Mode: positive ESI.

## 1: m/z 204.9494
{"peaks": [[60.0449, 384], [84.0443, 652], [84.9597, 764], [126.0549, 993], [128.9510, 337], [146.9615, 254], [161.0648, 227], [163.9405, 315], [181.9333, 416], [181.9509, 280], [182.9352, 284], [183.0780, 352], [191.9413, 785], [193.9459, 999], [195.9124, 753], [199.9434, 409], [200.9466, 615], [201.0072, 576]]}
Unknown. Eluted at 7.3 min.

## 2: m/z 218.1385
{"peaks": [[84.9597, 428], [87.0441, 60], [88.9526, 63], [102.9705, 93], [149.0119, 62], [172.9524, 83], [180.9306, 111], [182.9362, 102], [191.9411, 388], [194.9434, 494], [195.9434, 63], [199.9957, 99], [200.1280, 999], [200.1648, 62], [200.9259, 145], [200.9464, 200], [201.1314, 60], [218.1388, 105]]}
Tentative composition C10H20NO4+. Eluted at 7.3 min.

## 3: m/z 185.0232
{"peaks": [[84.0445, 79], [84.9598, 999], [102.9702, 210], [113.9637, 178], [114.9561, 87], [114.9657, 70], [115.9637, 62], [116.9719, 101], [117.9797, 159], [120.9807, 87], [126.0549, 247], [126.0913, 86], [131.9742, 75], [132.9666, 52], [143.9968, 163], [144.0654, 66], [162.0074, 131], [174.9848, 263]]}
Reads as calcium adduct ion (CaC5H9N2O3+). Confidence 0.68. Eluted at 7.3 min.

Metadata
Instrument: Q Exactive
Study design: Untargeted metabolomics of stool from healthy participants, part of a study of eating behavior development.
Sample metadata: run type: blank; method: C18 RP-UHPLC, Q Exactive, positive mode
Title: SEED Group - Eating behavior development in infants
